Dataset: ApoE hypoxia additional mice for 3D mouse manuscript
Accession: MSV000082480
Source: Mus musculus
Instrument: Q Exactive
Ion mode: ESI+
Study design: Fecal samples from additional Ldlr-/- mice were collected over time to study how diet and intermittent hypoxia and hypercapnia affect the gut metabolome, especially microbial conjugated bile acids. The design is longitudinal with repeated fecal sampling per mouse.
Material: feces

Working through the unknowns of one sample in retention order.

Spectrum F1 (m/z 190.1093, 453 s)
67.0295 (29) (C3H3N2+); 107.0606 (21) (C6H7N2+ loss of C3H5N3); 108.0557 (26) (C5H6N3+ loss of C4H6N2); 121.9665 (34); 148.0874 (56) (C8H10N3+ loss of CH2N2); 149.0716 (28); 149.0825 (100) (C7H9N4+ loss of C2H3N); 149.1078 (15); 150.0666 (41); 150.1029 (27) (C8H12N3+ loss of CN2); 151.0869 (14); 172.0870 (17); 173.0829 (40) (C9H9N4+ loss of NH3); 190.1092 (89) (precursor)
Annotation?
Best ion formula, uncertain: C9H12N5+. Confidence 0.59.

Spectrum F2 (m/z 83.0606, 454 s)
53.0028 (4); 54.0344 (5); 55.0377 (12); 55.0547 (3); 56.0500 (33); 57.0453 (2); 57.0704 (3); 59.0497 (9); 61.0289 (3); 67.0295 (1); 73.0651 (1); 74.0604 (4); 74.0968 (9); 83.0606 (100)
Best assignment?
C4H7N2+; most likely C4H6N2 as [M+H]+. No structure assigned.

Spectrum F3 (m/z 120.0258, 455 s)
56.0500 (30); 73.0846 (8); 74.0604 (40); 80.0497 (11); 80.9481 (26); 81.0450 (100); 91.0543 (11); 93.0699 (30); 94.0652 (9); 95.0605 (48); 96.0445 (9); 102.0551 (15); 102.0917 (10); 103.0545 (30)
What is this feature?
No confident match or formula.

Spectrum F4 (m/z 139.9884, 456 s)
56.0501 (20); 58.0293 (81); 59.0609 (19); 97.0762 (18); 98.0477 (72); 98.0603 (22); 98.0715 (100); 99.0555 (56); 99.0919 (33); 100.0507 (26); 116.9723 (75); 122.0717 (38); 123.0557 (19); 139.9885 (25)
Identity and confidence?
Reads as inorganic or metal-containing ion. A better scan would help confirm this. Confidence 0.70.

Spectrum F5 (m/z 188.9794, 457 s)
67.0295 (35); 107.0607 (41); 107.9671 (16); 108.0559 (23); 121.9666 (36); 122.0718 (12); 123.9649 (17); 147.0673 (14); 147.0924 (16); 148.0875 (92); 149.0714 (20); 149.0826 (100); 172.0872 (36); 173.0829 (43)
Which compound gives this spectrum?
No annotation.

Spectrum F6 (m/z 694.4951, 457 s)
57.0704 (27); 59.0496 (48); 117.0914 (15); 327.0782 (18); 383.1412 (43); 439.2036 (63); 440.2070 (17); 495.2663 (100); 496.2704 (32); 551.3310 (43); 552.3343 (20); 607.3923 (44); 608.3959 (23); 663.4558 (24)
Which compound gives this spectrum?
Losses from the precursor: CH5N to 663.4558. Low-mass fragments fit 117.0914 C6H13O2+, 59.0496 C3H7O+, 57.0704 C4H9+.

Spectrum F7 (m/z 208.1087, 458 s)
117.9598 (27); 124.0874 (30) (C6H10N3+ loss of C4H4O2); 125.0825 (17); 126.0666 (15) (C5H8N3O+ loss of C5H6O); 148.0874 (22) (C8H10N3+ loss of C2H4O2); 149.0713 (100) (C8H9N2O+ loss of C2H5NO); 150.0665 (49) (C7H8N3O+ loss of C3H6O); 150.1028 (42) (C8H12N3+ loss of C2H2O2); 165.1138 (47); 166.0978 (83) (C8H12N3O+ loss of C2H2O); 167.0821 (25) (C8H11N2O2+ loss of C2H3N); 167.0932 (44); 190.0982 (19) (C10H12N3O+ loss of H2O); 208.1086 (44) (precursor)
Best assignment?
C10H14N3O2+; most likely C10H13N3O2 as [M+H]+. No structure assigned. A better scan would help confirm this. Confidence 0.75.

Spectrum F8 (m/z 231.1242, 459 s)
120.9493 (12); 148.0873 (21) (C8H10N3+ loss of C4H5NO); 149.0713 (14) (C8H9N2O+ loss of C4H6N2); 149.0826 (15) (C7H9N4+ loss of C5H6O); 150.0666 (22) (C7H8N3O+ loss of C5H7N); 167.9624 (12); 189.1142 (34) (C10H13N4+ loss of C2H2O); 190.0982 (47) (C10H12N3O+ loss of C2H3N); 190.1093 (26); 191.0935 (33) (C9H11N4O+ loss of C3H4); 204.1025 (23); 214.0981 (16) (C12H12N3O+ loss of NH3); 215.0929 (15) (C11H11N4O+ loss of CH4); 231.1243 (100) (precursor)
What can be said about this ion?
Best ion formula, uncertain: C12H15N4O+. The call may need more than this one scan. Confidence 0.84.

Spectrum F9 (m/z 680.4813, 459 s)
57.0704 (26) (C4H9+ from *C(C)(C)C); 59.0496 (48) (C3H7O+); 117.0913 (12); 327.0783 (17) (C18H16O4P+); 383.1410 (36) (C22H24O4P+); 439.2036 (58) (C26H32O4P+); 440.2071 (19); 495.2661 (100) (C30H40O4P+); 496.2698 (34); 551.3307 (41) (C34H48O4P+); 552.3339 (17); 607.3917 (32) (C38H56O4P+ loss of C4H11N); 608.3948 (15); 663.4550 (15) (C42H64O4P+ loss of NH3)
What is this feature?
[M+NH4]+ of C42H63O4P, probably Tris(2,4-di-tert-butylphenyl)phosphate, CC(C)(C)c1ccc(OP(=O)(Oc2ccc(C(C)(C)C)cc2C(C)(C)C)Oc2ccc(C(C)(C)C)cc2C(C)(C)C)c(C(C)(C)C)c1. Confidence 0.74.
Candidates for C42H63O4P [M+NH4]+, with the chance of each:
Tris(2,4-di-tert-butylphenyl)phosphate, CC(C)(C)c1ccc(OP(=O)(Oc2ccc(C(C)(C)C)cc2C(C)(C)C)Oc2ccc(C(C)(C)C)cc2C(C)(C)C)c(C(C)(C)C)c1 (0.74)
not listed (0.26)

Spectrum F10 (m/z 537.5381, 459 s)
82.0653 (3); 145.0864 (3); 252.2689 (6) (C17H34N+); 264.2689 (67) (C18H34N+); 265.2722 (7); 281.2954 (27) (C18H37N2+); 282.2795 (100) (C18H36NO+); 283.2827 (19); 299.3060 (21) (C18H39N2O+); 300.3095 (4); 520.5107 (2); 537.5376 (4) (precursor)
Identity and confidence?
Best ion formula, uncertain: C34H69N2O2+. Confidence 0.63.
Candidates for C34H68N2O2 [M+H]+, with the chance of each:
N-[2-(hexadecanoylamino)ethyl]hexadecanamide, CCCCCCCCCCCCCCCC(=O)NCCNC(=O)CCCCCCCCCCCCCCC (0.17)
N-(2-aminoethyl)-N-hexadecanoylhexadecanamide, CCCCCCCCCCCCCCCC(=O)N(CCN)C(=O)CCCCCCCCCCCCCCC (0.04)
not listed (0.79)

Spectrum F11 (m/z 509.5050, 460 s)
225.2327 (6) (C14H29N2+); 226.2168 (20) (C14H28NO+); 243.2434 (6) (C14H31N2O+); 253.2641 (29) (C16H33N2+); 254.2481 (100) (C16H32NO+); 255.2516 (17); 271.2747 (22) (C16H35N2O+); 281.2954 (29) (C18H37N2+); 282.2795 (93) (C18H36NO+); 283.2829 (19); 299.3060 (21) (C18H39N2O+); 300.3094 (5); 310.3108 (18) (C20H40NO+); 509.5057 (9) (precursor)
Identity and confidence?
[M+H]+ of C32H64N2O2; probably N-[2-(tetradecanoylamino)ethyl]hexadecanamide, CCCCCCCCCCCCCCCC(=O)NCCNC(=O)CCCCCCCCCCCCC or a near isomer. Confidence 0.78.
Candidates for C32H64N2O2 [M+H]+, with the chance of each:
N-[2-(tetradecanoylamino)ethyl]hexadecanamide, CCCCCCCCCCCCCCCC(=O)NCCNC(=O)CCCCCCCCCCCCC (0.78)
not listed (0.22)

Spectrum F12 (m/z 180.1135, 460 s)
116.9722 (94); 121.0764 (34) (C7H9N2+ loss of C2H5NO); 135.0921 (19) (C8H11N2+ loss of CH3NO); 138.0668 (18) (C6H8N3O+ loss of C3H6); 138.1031 (68) (C7H12N3+ loss of C2H2O); 139.0872 (35) (C7H11N2O+ loss of C2H3N); 139.0984 (23); 139.9884 (63); 140.0824 (92) (C6H10N3O+ loss of C3H4); 141.0664 (47); 162.1027 (21) (C9H12N3+ loss of H2O); 163.0868 (35) (C9H11N2O+ loss of NH3); 164.0821 (48) (C8H10N3O+ loss of CH4); 180.1136 (100) (precursor)
What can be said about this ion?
Ion formula C9H14N3O+; adduct and structure open. A better scan would help confirm this. Confidence 0.97.

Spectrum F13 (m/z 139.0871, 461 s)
56.0500 (7) (C3H6N+ loss of C4H5NO); 57.0452 (3) (C2H5N2+ loss of C5H6O); 59.0608 (5) (C2H7N2+ loss of C5H4O); 70.0655 (3) (C4H8N+ loss of C3H3NO); 97.0762 (10) (C5H9N2+ loss of C2H2O); 98.0602 (13) (C5H8NO+ loss of C2H3N); 98.0714 (20); 99.0554 (4) (C4H7N2O+ loss of C3H4); 99.0918 (5); 121.0400 (7); 121.0764 (9) (C7H9N2+ loss of H2O); 122.0716 (6); 123.0555 (3) (C6H7N2O+ loss of CH4); 139.0871 (100) (precursor)
Identity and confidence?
Best ion formula, uncertain: C7H11N2O+. Confidence 0.66.

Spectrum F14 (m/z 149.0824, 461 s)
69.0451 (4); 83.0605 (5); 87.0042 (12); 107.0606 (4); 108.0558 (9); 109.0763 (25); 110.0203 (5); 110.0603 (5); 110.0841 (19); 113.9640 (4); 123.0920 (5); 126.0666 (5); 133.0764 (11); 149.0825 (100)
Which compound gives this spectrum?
Best ion formula, uncertain: C7H9N4+.

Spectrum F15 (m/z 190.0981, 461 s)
108.0559 (7) (C5H6N3+ loss of C5H6O); 109.0763 (9) (C6H9N2+ loss of C4H3NO); 121.9665 (10); 133.0765 (7) (C8H9N2+ loss of C2H3NO); 148.0873 (28) (C8H10N3+ loss of C2H2O); 149.0716 (9) (C8H9N2O+ loss of C2H3N); 149.0825 (38); 149.1076 (10); 150.0667 (9) (C7H8N3O+ loss of C3H4); 150.0779 (7); 150.1029 (25); 172.0872 (14) (C10H10N3+ loss of H2O); 173.0827 (27); 190.0983 (100) (precursor)
What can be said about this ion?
Best ion formula, uncertain: C10H12N3O+. This ion alone may not settle the call. Confidence 0.74.

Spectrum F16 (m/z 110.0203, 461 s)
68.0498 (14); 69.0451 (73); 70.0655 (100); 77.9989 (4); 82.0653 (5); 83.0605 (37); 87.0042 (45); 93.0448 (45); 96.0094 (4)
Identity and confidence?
Not annotated.

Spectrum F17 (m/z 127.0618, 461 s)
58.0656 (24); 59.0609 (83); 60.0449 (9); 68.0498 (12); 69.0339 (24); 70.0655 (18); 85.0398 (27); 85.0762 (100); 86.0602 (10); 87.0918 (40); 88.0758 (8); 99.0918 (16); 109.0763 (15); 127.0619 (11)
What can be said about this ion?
C4H7N4O+; most likely C4H6N4O as [M+H]+. No structure assigned.

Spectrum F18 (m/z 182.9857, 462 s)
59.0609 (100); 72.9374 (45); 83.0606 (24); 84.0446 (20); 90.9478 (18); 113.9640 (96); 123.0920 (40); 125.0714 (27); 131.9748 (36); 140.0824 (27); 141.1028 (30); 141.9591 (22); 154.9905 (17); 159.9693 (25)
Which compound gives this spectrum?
Reads as inorganic or metal-containing ion. A better scan would help confirm this. Confidence 0.78.

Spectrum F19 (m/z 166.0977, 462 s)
59.0609 (8) (C2H7N2+); 67.0295 (7) (C3H3N2+ loss of C5H9NO); 83.0606 (54) (C4H7N2+ loss of C4H5NO); 109.0763 (9) (C6H9N2+ loss of C2H3NO); 120.0811 (13); 124.0874 (71) (C6H10N3+ loss of C2H2O); 125.0826 (100); 125.1078 (10); 126.0859 (6); 148.0874 (41) (C8H10N3+ loss of H2O); 149.0714 (7) (C8H9N2O+ loss of NH3); 149.0826 (20); 149.0906 (7); 166.0978 (57) (precursor)
What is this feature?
C8H12N3O+; most likely C8H11N3O as [M+H]+. No structure assigned. Confidence 0.94.

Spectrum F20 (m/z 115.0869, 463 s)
56.0500 (33) (C3H6N+ loss of C2H5NO); 57.0340 (4) (C3H5O+ loss of C2H6N2); 59.0609 (60) (C2H7N2+ loss of C3H4O); 60.0449 (4) (C2H6NO+ loss of C3H5N); 70.0655 (62) (C4H8N+ loss of CH3NO); 71.0295 (39); 72.0282 (7); 73.0764 (100) (C3H9N2+ loss of C2H2O); 74.0603 (17) (C3H8NO+ loss of C2H3N); 74.0967 (48); 76.0396 (4); 80.0346 (6); 98.0602 (5) (C5H8NO+ loss of NH3); 115.0869 (14) (precursor)
Best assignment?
C5H11N2O+; most likely C5H10N2O as [M+H]+. No structure assigned. Confidence 0.88.
Candidates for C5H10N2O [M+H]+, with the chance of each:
N-(1-aminopropylidene)acetamide, CCC(N)=NC(C)=O (0.12)
N-ethanimidoyl-N-methylacetamide, CC(=N)N(C)C(C)=O (0.05)
not listed (0.83)

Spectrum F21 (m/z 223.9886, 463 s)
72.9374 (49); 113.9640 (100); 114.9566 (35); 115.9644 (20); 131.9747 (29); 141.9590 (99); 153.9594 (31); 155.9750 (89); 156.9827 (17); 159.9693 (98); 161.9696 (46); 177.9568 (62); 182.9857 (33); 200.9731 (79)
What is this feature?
Reads as inorganic or metal-containing ion. Confidence 0.80.

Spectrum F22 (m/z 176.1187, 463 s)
70.0655 (7) (C4H8N+); 95.0605 (6) (C5H7N2+ loss of C5H7N); 118.0866 (24); 119.0496 (9); 134.0719 (6) (C7H8N3+ loss of C3H6); 135.0671 (7); 135.0921 (10) (C8H11N2+ loss of C2H3N); 136.0624 (7); 136.0763 (6); 136.0875 (17) (C7H10N3+ loss of C3H4); 137.0464 (8); 153.9371 (6); 159.0668 (8); 176.1188 (100) (precursor)
What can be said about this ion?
Ion formula C10H14N3+; adduct and structure open. A better scan would help confirm this. Confidence 0.97.

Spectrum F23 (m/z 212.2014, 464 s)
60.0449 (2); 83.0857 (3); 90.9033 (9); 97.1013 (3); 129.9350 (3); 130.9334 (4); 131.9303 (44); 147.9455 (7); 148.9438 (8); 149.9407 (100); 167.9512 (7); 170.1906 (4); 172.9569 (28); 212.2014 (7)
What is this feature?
Best ion formula, uncertain: C13H26NO+. The call may need more than this one scan. Much of the strong signal is not assigned to this ion.

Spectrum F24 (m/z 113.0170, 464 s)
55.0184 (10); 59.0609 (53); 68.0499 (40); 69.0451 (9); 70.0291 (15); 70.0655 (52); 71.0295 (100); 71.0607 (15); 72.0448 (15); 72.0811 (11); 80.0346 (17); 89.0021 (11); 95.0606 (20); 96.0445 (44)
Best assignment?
Unknown.

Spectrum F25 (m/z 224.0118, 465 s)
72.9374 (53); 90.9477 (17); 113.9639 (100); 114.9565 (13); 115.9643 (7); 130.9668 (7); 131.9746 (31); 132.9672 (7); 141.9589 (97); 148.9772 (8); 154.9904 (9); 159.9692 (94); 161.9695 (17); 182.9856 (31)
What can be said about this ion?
Reads as inorganic or metal-containing ion. Confidence 0.80.

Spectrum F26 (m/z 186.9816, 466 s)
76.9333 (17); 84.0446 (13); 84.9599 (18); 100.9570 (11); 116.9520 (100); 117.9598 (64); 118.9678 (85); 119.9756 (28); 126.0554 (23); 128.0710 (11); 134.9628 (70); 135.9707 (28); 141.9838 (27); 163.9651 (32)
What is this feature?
Reads as inorganic or metal-containing ion. Confidence 0.80.

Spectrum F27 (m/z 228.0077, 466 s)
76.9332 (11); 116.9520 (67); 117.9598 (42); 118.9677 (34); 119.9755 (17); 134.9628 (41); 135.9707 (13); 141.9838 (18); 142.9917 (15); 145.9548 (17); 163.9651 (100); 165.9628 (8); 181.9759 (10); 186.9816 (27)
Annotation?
Reads as inorganic or metal-containing ion. Confidence 0.80.

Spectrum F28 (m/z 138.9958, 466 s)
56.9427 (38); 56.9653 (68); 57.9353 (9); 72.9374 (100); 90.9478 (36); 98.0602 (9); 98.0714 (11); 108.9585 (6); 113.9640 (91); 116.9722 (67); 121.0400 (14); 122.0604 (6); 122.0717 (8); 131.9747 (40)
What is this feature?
Reads as inorganic or metal-containing ion. Confidence 0.80.

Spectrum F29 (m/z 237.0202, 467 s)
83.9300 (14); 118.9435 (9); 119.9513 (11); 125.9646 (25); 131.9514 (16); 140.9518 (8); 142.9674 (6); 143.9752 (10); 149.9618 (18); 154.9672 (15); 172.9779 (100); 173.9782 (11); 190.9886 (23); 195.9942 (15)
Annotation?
Reads as inorganic or metal-containing ion. Confidence 0.80.
